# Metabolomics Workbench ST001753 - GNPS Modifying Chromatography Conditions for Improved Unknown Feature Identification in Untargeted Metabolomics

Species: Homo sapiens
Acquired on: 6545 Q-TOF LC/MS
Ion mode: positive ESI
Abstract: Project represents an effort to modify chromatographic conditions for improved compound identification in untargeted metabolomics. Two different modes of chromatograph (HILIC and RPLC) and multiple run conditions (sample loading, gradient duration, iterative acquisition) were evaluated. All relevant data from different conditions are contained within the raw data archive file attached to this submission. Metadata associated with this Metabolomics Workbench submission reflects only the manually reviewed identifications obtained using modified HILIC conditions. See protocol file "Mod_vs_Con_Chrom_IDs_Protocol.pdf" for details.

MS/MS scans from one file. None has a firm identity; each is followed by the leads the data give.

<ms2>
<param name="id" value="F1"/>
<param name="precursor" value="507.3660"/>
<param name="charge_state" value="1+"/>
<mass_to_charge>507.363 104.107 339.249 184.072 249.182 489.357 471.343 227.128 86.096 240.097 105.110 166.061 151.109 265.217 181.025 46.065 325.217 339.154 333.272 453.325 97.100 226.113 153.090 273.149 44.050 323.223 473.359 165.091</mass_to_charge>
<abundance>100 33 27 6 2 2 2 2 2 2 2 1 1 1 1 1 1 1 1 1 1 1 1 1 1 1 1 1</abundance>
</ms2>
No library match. Formula: undetermined. Fragments with one fitting formula: 104.107 C5H14NO+, 86.096 C5H12N+. Often a marker: 104.107 (choline); isomers are possible.

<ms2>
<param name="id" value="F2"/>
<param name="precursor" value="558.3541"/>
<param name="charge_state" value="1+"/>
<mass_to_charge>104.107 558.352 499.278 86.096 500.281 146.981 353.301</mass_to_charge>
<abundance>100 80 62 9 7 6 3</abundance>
<ion>"C5H14NO+" "C27H54NNaO7P+ (precursor)" "C24H45NaO7P+ loss of C3H9N" "C5H12N+" "" "C2H5NaO4P+" ""</ion>
</ms2>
A weak lead: LPC 19:1, C27H54NO7P, [M+Na]+.

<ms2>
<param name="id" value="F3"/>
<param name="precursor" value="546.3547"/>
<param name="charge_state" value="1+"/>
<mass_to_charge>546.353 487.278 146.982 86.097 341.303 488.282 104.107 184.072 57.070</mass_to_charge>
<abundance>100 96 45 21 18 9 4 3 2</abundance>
<ion>"C26H54NNaO7P+ (precursor)" "C23H45NaO7P+ loss of C3H9N" "C2H5NaO4P+" "C5H12N+" "C21H41O3+" "" "C5H14NO+" "" ""</ion>
</ms2>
Ion C26H54NNaO7P+, likely [M+Na]+ of C26H54NO7P; structure open. Likely class: Glycerophospholipids.

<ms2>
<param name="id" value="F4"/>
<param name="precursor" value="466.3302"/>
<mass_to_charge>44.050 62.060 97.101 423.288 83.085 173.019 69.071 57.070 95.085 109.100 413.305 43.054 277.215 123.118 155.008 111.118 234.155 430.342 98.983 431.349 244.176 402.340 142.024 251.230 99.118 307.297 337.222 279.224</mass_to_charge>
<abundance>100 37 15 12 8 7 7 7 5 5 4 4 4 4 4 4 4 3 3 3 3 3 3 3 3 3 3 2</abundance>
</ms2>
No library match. Formula candidates: C30H44NO3+, score 0.43. Fragments with one fitting formula: 97.101 C7H13+, 95.085 C7H11+, 83.085 C6H11+, 62.060 C2H8NO+, 57.070 C4H9+, 44.050 C2H6N+.

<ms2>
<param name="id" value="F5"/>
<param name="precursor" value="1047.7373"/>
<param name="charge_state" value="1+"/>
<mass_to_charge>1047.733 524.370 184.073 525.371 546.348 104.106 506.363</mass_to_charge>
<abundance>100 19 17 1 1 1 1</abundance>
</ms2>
Best ion formula, uncertain: C52H109N2O14P2+.

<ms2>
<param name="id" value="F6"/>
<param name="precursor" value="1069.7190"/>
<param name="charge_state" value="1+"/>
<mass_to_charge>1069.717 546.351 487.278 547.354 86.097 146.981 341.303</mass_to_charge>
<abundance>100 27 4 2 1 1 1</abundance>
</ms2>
Ion formula C52H108N2NaO14P2+; adduct and structure open.

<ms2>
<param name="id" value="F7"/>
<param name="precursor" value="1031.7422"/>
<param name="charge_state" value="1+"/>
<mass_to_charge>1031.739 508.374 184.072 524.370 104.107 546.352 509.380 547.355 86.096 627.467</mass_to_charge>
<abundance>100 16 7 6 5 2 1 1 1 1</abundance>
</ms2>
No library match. Formula: undetermined. Fragments with one fitting formula: 104.107 C5H14NO+, 86.096 C5H12N+. Often a marker: 104.107 (choline); isomers are possible.

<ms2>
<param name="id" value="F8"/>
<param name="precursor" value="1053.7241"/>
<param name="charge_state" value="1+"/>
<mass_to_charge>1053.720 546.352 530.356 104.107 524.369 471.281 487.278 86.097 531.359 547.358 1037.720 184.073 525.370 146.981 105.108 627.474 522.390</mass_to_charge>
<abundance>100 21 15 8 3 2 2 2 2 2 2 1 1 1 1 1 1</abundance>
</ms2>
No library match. Formula: undetermined. Fragments with one fitting formula: 104.107 C5H14NO+, 86.097 C5H12N+. Often a marker: 104.107 (choline); isomers are possible.

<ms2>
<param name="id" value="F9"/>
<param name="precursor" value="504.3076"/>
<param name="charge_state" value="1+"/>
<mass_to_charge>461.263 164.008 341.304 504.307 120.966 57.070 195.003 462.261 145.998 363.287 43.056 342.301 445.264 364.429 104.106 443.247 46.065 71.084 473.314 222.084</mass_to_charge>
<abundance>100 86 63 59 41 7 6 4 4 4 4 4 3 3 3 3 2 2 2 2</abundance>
<ion>"C21H43NaO7P+ loss of C2H5N" "C2H8NNaO4P+" "C21H41O3+" "C23H48NNaO7P+ (precursor)" "" "C4H9+" "C3H9NaO6P+" "" "C2H6NNaO3P+" "" "" "" "" "" "" "" "" "" "" ""</ion>
</ms2>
Ion C23H48NNaO7P+, likely [M+Na]+ of C23H48NO7P; structure open. Likely class: Glycerophospholipids.

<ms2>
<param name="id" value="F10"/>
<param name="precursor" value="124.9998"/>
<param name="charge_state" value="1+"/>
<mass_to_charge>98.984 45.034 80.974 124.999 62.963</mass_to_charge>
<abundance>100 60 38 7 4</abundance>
<ion>"H4O4P+ loss of C2H2" "C2H5O+ loss of HPO3" "H2O3P+ loss of C2H4O" "C2H6O4P+ (precursor)" ""</ion>
</ms2>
Ion C2H6O4P+, likely [M+H]+ of C2H5O4P; structure open.
Ranked candidates: 0.39 O=P1(O)OCCO1 as [M+H]+; 0.08 2-Hydroxyethyl phosphate, O=P(O)(O)OCCO as [M+H-H2O]+; 0.53 something else

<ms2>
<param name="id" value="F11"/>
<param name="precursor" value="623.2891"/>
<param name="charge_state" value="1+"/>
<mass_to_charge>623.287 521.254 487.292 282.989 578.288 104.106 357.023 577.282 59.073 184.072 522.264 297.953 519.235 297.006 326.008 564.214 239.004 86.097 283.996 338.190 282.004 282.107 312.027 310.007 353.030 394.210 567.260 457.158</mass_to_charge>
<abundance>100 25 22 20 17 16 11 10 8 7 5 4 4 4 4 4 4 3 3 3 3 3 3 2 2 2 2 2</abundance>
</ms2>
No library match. Formula: undetermined. Neutral losses: CH2O2 to 577.282, C3H9N to 564.214. Fragments with one fitting formula: 104.106 C5H14NO+. Often a marker: 104.106 (choline); isomers are possible.

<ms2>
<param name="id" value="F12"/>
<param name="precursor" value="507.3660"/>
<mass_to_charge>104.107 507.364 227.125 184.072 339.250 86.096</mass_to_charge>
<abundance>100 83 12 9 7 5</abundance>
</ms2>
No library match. Formula: undetermined. Fragments with one fitting formula: 104.107 C5H14NO+, 86.096 C5H12N+. Often a marker: 104.107 (choline); isomers are possible.

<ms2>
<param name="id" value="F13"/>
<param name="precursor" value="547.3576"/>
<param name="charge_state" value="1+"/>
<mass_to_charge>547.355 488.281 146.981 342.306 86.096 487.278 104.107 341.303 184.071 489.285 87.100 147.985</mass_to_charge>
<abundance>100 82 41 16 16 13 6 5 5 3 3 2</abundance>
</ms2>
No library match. Formula: undetermined. Fragments with one fitting formula: 104.107 C5H14NO+, 86.096 C5H12N+.

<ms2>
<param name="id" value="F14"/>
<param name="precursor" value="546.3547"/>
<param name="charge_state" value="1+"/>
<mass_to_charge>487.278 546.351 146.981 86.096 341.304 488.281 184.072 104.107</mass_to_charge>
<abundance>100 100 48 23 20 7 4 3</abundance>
<ion>"C23H45NaO7P+ loss of C3H9N" "C26H54NNaO7P+ (precursor)" "C2H5NaO4P+" "C5H12N+" "C21H41O3+" "" "" ""</ion>
</ms2>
Ion C26H54NNaO7P+, likely [M+Na]+ of C26H54NO7P; structure open. Likely class: Glycerophospholipids.

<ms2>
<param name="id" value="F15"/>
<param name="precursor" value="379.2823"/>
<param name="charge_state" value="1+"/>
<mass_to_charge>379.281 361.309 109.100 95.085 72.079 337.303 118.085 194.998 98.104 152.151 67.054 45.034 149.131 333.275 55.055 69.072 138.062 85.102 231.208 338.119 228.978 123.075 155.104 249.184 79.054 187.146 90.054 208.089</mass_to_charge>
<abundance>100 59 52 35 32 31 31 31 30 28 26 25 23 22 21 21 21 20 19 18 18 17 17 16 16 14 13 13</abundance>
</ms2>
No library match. Formula: undetermined. Neutral losses: CH2O2 to 333.275. Fragments with one fitting formula: 95.085 C7H11+, 85.102 C6H13+, 79.054 C6H7+, 67.054 C5H7+.

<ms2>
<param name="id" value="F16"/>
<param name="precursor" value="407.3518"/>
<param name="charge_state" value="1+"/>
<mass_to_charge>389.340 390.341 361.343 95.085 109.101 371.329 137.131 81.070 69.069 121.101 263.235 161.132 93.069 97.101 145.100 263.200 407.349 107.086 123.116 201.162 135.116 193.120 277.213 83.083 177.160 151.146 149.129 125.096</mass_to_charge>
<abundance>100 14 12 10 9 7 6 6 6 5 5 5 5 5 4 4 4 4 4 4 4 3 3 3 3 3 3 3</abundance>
<ion>"C26H45O2+ loss of H2O" "" "" "C7H11+" "C8H13+" "C26H43O+ loss of 2 H2O" "" "C6H9+" "C5H9+" "C9H13+" "" "C12H17+" "C7H9+" "C7H13+" "" "" "C26H47O3+ (precursor)" "" "" "" "" "" "" "" "" "" "" ""</ion>
</ms2>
A weak lead: FA 26:3;O, C26H46O3, [M+H]+.

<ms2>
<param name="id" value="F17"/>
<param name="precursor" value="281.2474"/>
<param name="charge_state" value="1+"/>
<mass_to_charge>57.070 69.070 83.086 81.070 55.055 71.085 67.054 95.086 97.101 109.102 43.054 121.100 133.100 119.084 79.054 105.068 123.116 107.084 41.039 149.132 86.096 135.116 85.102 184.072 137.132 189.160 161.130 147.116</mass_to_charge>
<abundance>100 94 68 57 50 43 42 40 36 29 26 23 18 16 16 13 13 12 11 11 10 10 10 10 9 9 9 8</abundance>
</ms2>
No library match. Formula: undetermined. Fragments with one fitting formula: 149.132 C11H17+, 137.132 C10H17+, 135.116 C10H15+, 123.116 C9H15+, 121.100 C9H13+, 109.102 C8H13+, 97.101 C7H13+, 95.086 C7H11+, 81.070 C6H9+, 79.054 C6H7+, 71.085 C5H11+, 69.070 C5H9+, 67.054 C5H7+, 57.070 C4H9+, 55.055 C4H7+, 43.054 C3H7+, 41.039 C3H5+.

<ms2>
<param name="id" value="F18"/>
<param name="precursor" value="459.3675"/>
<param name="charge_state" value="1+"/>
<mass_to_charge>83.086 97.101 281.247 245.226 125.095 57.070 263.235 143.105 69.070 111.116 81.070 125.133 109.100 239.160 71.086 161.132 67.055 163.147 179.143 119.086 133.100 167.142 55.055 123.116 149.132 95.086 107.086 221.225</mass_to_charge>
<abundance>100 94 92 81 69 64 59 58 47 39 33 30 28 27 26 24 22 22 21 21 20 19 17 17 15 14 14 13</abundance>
<ion>"C6H11+" "C7H13+" "C18H33O2+" "C18H29+" "C8H13O+" "C4H9+" "" "" "C5H9+" "C8H15+" "C6H9+" "C9H17+" "C8H13+" "" "C5H11+" "C12H17+" "C5H7+" "C12H19+" "C12H19O+" "C9H11+" "C10H13+" "C11H19O+" "C4H7+" "C9H15+" "C11H17+" "C7H11+" "C8H11+" "C16H29+"</ion>
</ms2>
Best ion formula, uncertain: C26H51O6+.

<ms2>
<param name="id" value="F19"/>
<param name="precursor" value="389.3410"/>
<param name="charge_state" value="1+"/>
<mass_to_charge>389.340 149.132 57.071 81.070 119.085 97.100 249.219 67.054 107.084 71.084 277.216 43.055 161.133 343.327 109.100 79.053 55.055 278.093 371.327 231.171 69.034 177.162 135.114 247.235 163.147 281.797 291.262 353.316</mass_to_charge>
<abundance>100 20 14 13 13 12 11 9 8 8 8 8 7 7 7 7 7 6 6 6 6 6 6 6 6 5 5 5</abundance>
<ion>"C26H45O2+ (precursor)" "C11H17+" "C4H9+" "C6H9+" "C9H11+" "C7H13+" "" "C5H7+" "" "" "C18H29O2+" "C3H7+" "C12H17+" "" "C8H13+" "C6H7+" "C4H7+" "" "" "" "" "" "" "" "C12H19+" "" "" ""</ion>
</ms2>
Best ion formula, uncertain: C26H45O2+.
Ranked candidates for C26H44O2 [M+H]+: 0.14 CC(CCC(C)(C)O)C1CCC2C3CC=C4CC(C)(O)CCC4C3CCC12C; 0.10 CC(CCC(C)(C)O)C1CCC2C3CC=C4CC(O)CCC4(C)C3CCC12C; 0.07 CC(C)CCC(C)(O)C1C(O)CC2C3CC=C4CCCCC4(C)C3CCC21C; 0.69 something else
